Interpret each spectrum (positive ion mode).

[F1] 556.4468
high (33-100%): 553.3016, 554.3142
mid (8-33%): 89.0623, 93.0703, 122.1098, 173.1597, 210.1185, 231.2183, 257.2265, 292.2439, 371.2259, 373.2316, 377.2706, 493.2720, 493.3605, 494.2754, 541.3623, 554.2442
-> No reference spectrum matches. No confident formula. Small ions: 93.0703 C7H9+. It comes off at 6.5 min.

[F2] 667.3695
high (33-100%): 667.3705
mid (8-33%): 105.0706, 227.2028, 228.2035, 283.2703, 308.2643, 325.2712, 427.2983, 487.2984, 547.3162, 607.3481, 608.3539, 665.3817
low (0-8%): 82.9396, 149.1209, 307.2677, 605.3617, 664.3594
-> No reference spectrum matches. No confident formula. Mass differences fit C2H4O2 to 607.3481. Small ions: 105.0706 C8H9+. It comes off at 6.7 min.

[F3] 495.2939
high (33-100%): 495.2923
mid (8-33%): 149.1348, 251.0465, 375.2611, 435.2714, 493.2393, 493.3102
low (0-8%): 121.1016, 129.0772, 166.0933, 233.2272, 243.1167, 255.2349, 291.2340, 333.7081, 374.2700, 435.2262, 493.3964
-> Best ion formula, uncertain: C25H44NaO8+. This scan alone may not settle the call. It comes off at 6.7 min.

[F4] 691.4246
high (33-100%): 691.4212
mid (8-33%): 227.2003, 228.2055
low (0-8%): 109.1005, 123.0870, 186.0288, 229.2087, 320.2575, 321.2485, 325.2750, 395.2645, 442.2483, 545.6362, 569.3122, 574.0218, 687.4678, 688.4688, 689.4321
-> Best ion formula, uncertain: C33H64NaO13+. This ion alone may not settle the call. It comes off at 6.6 min.

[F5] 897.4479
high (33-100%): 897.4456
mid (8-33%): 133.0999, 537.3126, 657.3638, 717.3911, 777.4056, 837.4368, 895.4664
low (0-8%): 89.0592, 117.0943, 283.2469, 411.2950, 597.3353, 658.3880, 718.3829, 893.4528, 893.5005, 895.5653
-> Best ion formula, uncertain: C43H70NaO18+. This scan alone may not settle the call. It comes off at 6.5 min.

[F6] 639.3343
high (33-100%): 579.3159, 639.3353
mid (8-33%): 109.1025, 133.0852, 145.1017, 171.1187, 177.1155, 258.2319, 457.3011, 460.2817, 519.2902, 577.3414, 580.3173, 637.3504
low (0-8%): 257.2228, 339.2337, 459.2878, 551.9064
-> Best ion formula, uncertain: C31H52NaO12+. It comes off at 6.5 min.

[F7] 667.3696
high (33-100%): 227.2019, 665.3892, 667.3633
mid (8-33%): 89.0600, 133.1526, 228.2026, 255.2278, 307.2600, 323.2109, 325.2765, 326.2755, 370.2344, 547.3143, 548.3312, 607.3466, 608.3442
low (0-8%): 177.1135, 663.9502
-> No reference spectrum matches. No confident formula. Mass differences fit C2H4O2 to 607.3466. Small ions: 89.0600 C4H9O2+. It comes off at 6.6 min.

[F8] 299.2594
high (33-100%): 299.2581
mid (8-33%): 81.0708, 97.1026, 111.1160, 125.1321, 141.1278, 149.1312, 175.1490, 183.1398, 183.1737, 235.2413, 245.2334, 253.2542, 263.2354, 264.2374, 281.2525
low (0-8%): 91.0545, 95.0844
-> Best ion formula, uncertain: C18H35O3+. It comes off at 6.6 min.

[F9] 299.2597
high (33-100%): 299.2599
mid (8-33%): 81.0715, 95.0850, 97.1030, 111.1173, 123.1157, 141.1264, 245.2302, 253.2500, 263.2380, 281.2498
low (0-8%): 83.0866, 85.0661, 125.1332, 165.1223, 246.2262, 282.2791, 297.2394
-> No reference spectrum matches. No confident formula. Mass differences fit H2O to 281.2498, 2 H2O to 263.2380. Small ions: 125.1332 C9H17+, 111.1173 C8H15+, 95.0850 C7H11+. It comes off at 6.6 min.

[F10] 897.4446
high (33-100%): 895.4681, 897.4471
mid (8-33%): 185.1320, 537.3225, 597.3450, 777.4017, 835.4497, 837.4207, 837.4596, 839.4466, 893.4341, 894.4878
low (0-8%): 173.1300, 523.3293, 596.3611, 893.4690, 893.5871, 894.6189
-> Best ion formula, uncertain: C43H70NaO18+. This scan alone may not settle the call. It comes off at 6.5 min.

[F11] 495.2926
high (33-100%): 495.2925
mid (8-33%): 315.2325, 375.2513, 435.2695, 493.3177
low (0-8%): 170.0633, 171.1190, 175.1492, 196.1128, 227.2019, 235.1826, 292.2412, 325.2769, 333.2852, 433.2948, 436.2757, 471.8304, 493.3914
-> Best ion formula, uncertain: C25H44NaO8+. This scan alone may not settle the call. It comes off at 6.7 min.

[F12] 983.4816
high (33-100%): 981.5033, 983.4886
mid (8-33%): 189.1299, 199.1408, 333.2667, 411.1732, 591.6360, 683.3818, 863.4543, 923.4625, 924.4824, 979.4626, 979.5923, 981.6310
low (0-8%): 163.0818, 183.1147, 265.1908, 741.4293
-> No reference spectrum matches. No confident formula. Mass differences fit C2H4O2 to 923.4625. It comes off at 6.6 min.

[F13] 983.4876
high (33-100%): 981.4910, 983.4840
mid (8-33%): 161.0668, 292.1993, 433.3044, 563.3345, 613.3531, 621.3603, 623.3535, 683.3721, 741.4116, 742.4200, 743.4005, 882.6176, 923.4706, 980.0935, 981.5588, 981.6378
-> Best ion formula, uncertain: C47H76NaO20+. This scan alone may not settle the call. It comes off at 6.6 min.

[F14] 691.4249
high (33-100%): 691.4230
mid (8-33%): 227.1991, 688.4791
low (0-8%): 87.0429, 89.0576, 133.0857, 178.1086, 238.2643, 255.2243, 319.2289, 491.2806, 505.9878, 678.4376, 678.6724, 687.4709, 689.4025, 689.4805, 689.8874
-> Best ion formula, uncertain: C33H64NaO13+. This ion alone may not settle the call. It comes off at 6.7 min.

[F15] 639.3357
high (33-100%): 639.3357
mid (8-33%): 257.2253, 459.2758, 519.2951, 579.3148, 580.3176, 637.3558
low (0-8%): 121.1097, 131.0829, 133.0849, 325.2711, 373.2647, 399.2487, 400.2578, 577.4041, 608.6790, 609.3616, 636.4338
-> Best ion formula, uncertain: C31H52NaO12+. This scan alone may not settle the call. It comes off at 6.5 min.

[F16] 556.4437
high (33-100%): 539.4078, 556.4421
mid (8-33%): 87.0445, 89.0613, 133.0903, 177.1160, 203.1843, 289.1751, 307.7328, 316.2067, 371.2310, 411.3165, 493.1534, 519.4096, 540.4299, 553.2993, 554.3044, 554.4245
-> Best ion formula, uncertain: C28H62NO9+. It comes off at 6.6 min.

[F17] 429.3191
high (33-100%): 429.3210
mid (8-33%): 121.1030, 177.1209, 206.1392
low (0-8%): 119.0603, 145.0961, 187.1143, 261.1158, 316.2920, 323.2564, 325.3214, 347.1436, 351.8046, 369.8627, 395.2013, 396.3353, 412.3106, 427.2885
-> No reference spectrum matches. No confident formula. Small ions: 145.0961 C6H13N2O2+, 119.0603 C7H7N2+. It comes off at 6.5 min.

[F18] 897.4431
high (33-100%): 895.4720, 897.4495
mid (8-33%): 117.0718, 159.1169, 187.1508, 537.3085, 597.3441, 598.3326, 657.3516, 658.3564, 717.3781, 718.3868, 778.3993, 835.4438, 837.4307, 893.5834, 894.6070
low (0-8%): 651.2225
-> Best ion formula, uncertain: C43H70NaO18+. This scan alone may not settle the call. It comes off at 6.5 min.

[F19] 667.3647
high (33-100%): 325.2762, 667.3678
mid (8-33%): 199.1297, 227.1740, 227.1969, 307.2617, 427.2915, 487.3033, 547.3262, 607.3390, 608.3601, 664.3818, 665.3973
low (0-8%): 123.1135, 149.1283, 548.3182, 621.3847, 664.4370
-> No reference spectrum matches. No confident formula. Mass differences fit C6H12O6 to 487.3033. It comes off at 6.7 min.

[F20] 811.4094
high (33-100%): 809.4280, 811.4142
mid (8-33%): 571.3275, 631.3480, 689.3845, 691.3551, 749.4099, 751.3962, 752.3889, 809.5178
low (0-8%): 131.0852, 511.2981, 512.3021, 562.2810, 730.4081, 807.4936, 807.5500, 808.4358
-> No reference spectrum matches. No confident formula. Mass differences fit C6H12O6 to 631.3480. Small ions: 131.0852 C10H11+. It comes off at 6.5 min.

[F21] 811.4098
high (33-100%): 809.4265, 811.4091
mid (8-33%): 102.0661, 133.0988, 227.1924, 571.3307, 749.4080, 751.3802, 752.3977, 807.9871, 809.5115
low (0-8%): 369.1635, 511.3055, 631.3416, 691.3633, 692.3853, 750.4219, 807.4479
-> Best ion formula, uncertain: C41H63O16+. This scan alone may not settle the call. It comes off at 6.5 min.

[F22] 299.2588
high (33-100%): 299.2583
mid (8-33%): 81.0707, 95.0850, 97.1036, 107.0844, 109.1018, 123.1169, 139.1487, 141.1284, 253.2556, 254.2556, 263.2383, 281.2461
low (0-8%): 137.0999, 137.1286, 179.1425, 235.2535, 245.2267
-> Composition C18H35O3+; not identified further. This scan alone may not settle the call. It comes off at 6.6 min.

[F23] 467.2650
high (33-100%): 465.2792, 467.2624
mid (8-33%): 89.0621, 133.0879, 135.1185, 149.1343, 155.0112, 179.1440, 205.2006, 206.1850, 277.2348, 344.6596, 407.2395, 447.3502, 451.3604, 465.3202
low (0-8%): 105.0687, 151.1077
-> Best ion formula, uncertain: C25H39O8+. This scan alone may not settle the call. It comes off at 6.6 min.

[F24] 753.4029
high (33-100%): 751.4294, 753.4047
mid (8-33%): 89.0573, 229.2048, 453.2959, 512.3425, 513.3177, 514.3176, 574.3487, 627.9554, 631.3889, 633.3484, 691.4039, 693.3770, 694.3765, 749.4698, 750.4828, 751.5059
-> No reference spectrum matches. No confident formula. It comes off at 6.7 min.

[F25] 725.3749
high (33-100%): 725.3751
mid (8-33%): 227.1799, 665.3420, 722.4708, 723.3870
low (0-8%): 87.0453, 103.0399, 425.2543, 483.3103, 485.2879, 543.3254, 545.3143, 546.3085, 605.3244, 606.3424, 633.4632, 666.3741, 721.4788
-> Best ion formula, uncertain: C35H58NaO14+. This scan alone may not settle the call. It comes off at 6.6 min.

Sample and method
Organism or sample type: Homo sapiens
MS platform: maXis impact HD
Study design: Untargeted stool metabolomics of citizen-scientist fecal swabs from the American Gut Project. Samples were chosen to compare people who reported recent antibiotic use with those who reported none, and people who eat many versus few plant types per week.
Material: stool (fecal swab)
Extract: 90% ethanol-water
Method: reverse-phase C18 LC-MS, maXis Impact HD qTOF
Title: American Gut Phase 1 - Metabolomics
Keywords: human, stool, fecal, metabolome
